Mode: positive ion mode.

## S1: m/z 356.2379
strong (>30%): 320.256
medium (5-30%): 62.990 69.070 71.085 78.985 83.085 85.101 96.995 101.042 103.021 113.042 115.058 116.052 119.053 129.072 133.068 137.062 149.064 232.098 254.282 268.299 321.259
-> Low-mass fragments fit 85.101 C6H13+, 83.085 C6H11+, 71.085 C5H11+, 69.070 C5H9+. Retention time: 39.9 min.

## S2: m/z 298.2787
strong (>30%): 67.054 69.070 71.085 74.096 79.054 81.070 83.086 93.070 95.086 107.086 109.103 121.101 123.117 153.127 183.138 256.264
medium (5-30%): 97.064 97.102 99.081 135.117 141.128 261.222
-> Mass differences fit C2H2O to 256.264. Low-mass fragments fit 97.102 C7H13+, 95.086 C7H11+, 93.070 C7H9+, 83.086 C6H11+, 81.070 C6H9+, 79.054 C6H7+, 74.096 C4H12N+, 71.085 C5H11+, 69.070 C5H9+, 67.054 C5H7+. Retention time: 39.7 min.

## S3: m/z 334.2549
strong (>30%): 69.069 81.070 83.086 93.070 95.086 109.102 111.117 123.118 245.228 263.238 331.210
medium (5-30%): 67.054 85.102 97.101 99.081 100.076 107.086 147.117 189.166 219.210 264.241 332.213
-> Low-mass fragments fit 147.117 C11H15+, 123.118 C9H15+, 111.117 C8H15+, 100.076 C5H10NO+, 95.086 C7H11+, 93.070 C7H9+, 83.086 C6H11+, 81.070 C6H9+, 69.069 C5H9+, 67.054 C5H7+. Retention time: 39.9 min.

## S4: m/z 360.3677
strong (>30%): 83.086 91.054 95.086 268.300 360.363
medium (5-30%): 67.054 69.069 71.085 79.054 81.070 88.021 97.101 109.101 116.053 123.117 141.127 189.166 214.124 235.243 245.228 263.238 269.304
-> Low-mass fragments fit 123.117 C9H15+, 109.101 C8H13+, 97.101 C7H13+, 95.086 C7H11+, 83.086 C6H11+, 81.070 C6H9+, 79.054 C6H7+, 71.085 C5H11+, 69.069 C5H9+, 67.054 C5H7+. Retention time: 39.7 min.

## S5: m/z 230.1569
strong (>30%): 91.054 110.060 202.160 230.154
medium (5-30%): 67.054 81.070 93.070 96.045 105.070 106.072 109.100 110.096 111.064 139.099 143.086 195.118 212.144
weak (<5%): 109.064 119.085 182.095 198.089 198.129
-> Best ion formula, uncertain: C15H20NO+. (p = 0.60). Retention time: 39.4 min.
Fragment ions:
  67.054: C5H7+ loss of C10H13NO
  81.070: C6H9+ loss of C9H11NO
  91.054: C7H7+ loss of C8H13NO
  93.070: C7H9+ loss of C8H11NO
  96.045: C5H6NO+ loss of C10H14
  105.070: C8H9+ loss of C7H11NO
  109.064: C7H9O+ loss of C8H11N
  109.100: C8H13+ loss of C7H7NO
  110.060: C6H8NO+ loss of C9H12
  110.096: C7H12N+ loss of C8H8O
  119.085: C9H11+ loss of C6H9NO
  143.086: C11H11+ loss of C4H9NO
  195.118: C15H15+ loss of H2O + NH3
  202.160: C14H20N+ loss of CO
  212.144: C15H18N+ loss of H2O
  230.154: C15H20NO+ precursor

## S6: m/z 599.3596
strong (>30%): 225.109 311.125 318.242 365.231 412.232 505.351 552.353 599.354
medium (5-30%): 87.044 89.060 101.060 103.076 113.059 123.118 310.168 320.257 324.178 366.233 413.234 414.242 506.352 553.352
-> Low-mass fragments fit 103.076 C5H11O2+, 101.060 C5H9O2+, 89.060 C4H9O2+, 87.044 C4H7O2+. Possible markers: 89.060 (polyethylene glycol unit). Retention time: 39.7 min.

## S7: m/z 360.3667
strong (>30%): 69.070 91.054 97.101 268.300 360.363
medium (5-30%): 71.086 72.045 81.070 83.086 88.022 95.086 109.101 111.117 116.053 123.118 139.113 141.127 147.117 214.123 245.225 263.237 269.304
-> Best ion formula, uncertain: C25H46N+. (p = 0.68). Retention time: 39.8 min.
Structure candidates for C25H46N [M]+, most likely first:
  Cetalkonium, CCCCCCCCCCCCCCCC[N+](C)(C)Cc1ccccc1, p=24%
  not listed, p=76%
Fragment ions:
  69.070: C5H9+
  71.086: C5H11+
  81.070: C6H9+
  83.086: C6H11+
  91.054: C7H7+
  95.086: C7H11+
  97.101: C7H13+
  109.101: C8H13+
  111.117: C8H15+
  147.117: C11H15+
  268.300: C18H38N+ loss of C7H8
  360.363: C25H46N+ precursor

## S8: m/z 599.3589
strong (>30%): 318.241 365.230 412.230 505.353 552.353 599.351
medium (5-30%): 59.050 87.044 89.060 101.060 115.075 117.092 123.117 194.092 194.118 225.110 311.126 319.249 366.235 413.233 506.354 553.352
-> Low-mass fragments fit 123.117 C9H15+, 101.060 C5H9O2+, 89.060 C4H9O2+, 87.044 C4H7O2+, 59.050 C3H7O+. Possible markers: 89.060 (polyethylene glycol unit). Retention time: 39.8 min.

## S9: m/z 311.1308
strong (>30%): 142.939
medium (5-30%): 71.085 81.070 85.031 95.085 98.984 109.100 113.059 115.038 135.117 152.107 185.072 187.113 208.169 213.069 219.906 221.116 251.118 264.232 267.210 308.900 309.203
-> Low-mass fragments fit 135.117 C10H15+, 115.038 C5H7O3+, 81.070 C6H9+, 71.085 C5H11+. Retention time: 39.6 min.

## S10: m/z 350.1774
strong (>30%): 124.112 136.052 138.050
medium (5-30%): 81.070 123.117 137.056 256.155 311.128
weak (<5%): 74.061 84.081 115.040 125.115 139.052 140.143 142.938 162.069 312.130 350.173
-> Low-mass fragments fit 124.112 C8H14N+, 123.117 C9H15+, 81.070 C6H9+. Formula candidates: C14H28N3O5S+, score 0.27. Retention time: 39.7 min.

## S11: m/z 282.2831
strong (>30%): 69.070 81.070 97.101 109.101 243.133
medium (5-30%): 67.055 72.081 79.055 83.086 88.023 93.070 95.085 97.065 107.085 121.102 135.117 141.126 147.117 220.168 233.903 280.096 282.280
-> Best ion formula, uncertain: C18H36NO+. This scan alone may not settle the call. (p = 0.77). Retention time: 39.4 min.
Fragment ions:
  67.055: C5H7+
  69.070: C5H9+
  72.081: C4H10N+
  79.055: C6H7+
  81.070: C6H9+
  83.086: C6H11+ loss of C12H25NO
  93.070: C7H9+ loss of C11H27NO
  95.085: C7H11+ loss of C11H25NO
  97.065: C6H9O+ loss of C12H27N
  97.101: C7H13+ loss of C11H23NO
  107.085: C8H11+ loss of C10H25NO
  109.101: C8H13+ loss of C10H23NO
  121.102: C9H13+ loss of C9H23NO
  135.117: C10H15+ loss of C8H21NO
  147.117: C11H15+ loss of C7H21NO
  282.280: C18H36NO+ precursor

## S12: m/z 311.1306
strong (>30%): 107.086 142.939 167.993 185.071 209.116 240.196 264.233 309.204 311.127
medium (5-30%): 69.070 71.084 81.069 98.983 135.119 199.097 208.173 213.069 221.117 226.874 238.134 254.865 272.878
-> Low-mass fragments fit 107.086 C8H11+, 69.070 C5H9+. Retention time: 39.5 min.

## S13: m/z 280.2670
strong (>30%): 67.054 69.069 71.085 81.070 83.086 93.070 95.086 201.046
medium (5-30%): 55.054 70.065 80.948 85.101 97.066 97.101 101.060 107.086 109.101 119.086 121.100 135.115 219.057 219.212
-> The ion is C18H34NO+. This scan alone may not settle the call. (p = 0.92). Retention time: 39.8 min.
Fragment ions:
  55.054: C4H7+
  67.054: C5H7+
  69.069: C5H9+
  70.065: C4H8N+
  71.085: C5H11+
  81.070: C6H9+ loss of C12H25NO
  83.086: C6H11+ loss of C12H23NO
  85.101: C6H13+ loss of C12H21NO
  93.070: C7H9+ loss of C11H25NO
  95.086: C7H11+ loss of C11H23NO
  97.066: C6H9O+ loss of C12H25N
  97.101: C7H13+ loss of C11H21NO
  107.086: C8H11+ loss of C10H23NO
  109.101: C8H13+ loss of C10H21NO
  119.086: C9H11+ loss of C9H23NO
  219.212: C16H27+ loss of C2H7NO

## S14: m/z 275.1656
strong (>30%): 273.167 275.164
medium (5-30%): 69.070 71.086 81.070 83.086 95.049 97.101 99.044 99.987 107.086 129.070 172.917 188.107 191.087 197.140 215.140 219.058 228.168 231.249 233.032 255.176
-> Low-mass fragments fit 129.070 C10H9+, 107.086 C8H11+, 99.044 C5H7O2+, 97.101 C7H13+, 95.049 C6H7O+, 83.086 C6H11+, 81.070 C6H9+, 71.086 C5H11+, 69.070 C5H9+. Retention time: 39.6 min.

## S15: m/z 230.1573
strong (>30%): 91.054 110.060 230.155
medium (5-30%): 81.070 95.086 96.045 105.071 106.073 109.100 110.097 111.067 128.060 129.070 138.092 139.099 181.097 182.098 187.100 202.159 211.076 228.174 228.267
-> Mass differences fit CO to 202.159. Low-mass fragments fit 110.097 C7H12N+, 95.086 C7H11+, 81.070 C6H9+. Retention time: 39.4 min.

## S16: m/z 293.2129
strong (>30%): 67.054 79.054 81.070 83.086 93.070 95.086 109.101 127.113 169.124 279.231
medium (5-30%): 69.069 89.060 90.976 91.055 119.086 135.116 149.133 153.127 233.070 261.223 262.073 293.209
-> Low-mass fragments fit 153.127 C10H17O+, 149.133 C11H17+, 119.086 C9H11+, 95.086 C7H11+, 93.070 C7H9+, 91.055 C7H7+, 89.060 C4H9O2+, 83.086 C6H11+, 81.070 C6H9+, 79.054 C6H7+, 69.069 C5H9+, 67.054 C5H7+. Possible markers: 91.055 (benzyl or tropylium), 89.060 (polyethylene glycol unit). Retention time: 39.3 min.

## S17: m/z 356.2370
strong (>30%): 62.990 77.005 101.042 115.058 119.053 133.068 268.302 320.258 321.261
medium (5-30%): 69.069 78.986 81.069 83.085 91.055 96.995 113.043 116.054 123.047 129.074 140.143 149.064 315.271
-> Mass differences fit HCl to 320.258. Low-mass fragments fit 91.055 C7H7+, 83.085 C6H11+, 81.069 C6H9+, 69.069 C5H9+. Possible markers: 91.055 (benzyl or tropylium). Retention time: 39.9 min.

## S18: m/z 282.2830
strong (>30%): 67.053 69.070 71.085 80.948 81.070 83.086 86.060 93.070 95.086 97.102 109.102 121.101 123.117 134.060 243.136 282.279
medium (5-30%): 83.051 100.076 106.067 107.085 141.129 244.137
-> Best ion formula, uncertain: C18H36NO+. (p = 0.80). Retention time: 39.4 min.
Fragment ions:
  67.053: C5H7+
  69.070: C5H9+
  71.085: C5H11+
  81.070: C6H9+
  83.086: C6H11+ loss of C12H25NO
  86.060: C4H8NO+ loss of C14H28
  93.070: C7H9+ loss of C11H27NO
  95.086: C7H11+ loss of C11H25NO
  97.102: C7H13+ loss of C11H23NO
  100.076: C5H10NO+ loss of C13H26
  107.085: C8H11+ loss of C10H25NO
  109.102: C8H13+ loss of C10H23NO
  121.101: C9H13+ loss of C9H23NO
  123.117: C9H15+ loss of C9H21NO
  282.279: C18H36NO+ precursor

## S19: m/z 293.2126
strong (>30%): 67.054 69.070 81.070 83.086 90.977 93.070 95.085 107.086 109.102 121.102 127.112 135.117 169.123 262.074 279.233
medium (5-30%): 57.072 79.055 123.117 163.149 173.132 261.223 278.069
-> Low-mass fragments fit 173.132 C13H17+, 169.123 C10H17O2+, 163.149 C12H19+, 135.117 C10H15+, 127.112 C8H15O+, 123.117 C9H15+, 121.102 C9H13+, 109.102 C8H13+, 107.086 C8H11+, 95.085 C7H11+, 93.070 C7H9+, 83.086 C6H11+, 81.070 C6H9+, 79.055 C6H7+, 69.070 C5H9+, 67.054 C5H7+. Retention time: 39.3 min.

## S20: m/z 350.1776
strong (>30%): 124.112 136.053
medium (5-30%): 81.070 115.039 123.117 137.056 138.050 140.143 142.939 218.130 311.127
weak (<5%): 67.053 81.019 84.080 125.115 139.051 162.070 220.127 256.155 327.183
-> Low-mass fragments fit 124.112 C8H14N+, 123.117 C9H15+, 115.039 C5H7O3+, 81.070 C6H9+. Formula candidates: C14H28N3O5S+, score 0.27. Retention time: 39.6 min.

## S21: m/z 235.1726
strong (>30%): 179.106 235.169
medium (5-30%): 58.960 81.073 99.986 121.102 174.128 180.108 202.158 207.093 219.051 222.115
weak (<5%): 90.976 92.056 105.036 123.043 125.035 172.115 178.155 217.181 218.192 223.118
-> Ion C15H23O2+, likely [M+H]+ of C15H22O2; structure open. This scan alone may not settle the call. (p = 0.70). Retention time: 39.9 min.
Fragment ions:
  121.102: C9H13+ loss of C6H10O2
  123.043: C7H7O2+ loss of C8H16
  179.106: C11H15O2+ loss of C4H8
  235.169: C15H23O2+ precursor

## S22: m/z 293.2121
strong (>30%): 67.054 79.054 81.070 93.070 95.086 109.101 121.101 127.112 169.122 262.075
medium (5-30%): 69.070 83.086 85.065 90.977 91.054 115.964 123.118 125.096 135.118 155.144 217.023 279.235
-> Low-mass fragments fit 169.122 C10H17O2+, 155.144 C10H19O+, 127.112 C8H15O+, 121.101 C9H13+, 109.101 C8H13+, 95.086 C7H11+, 93.070 C7H9+, 91.054 C7H7+, 85.065 C5H9O+, 83.086 C6H11+, 81.070 C6H9+, 79.054 C6H7+, 69.070 C5H9+, 67.054 C5H7+. Possible markers: 91.054 (benzyl or tropylium). Retention time: 39.3 min.

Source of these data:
Acquired on: maXis
Preparation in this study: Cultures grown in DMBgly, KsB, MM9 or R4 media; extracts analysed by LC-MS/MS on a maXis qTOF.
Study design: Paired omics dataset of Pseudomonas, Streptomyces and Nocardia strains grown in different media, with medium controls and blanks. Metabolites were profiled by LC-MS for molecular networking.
Run type: medium control
Medium: MM9
Study: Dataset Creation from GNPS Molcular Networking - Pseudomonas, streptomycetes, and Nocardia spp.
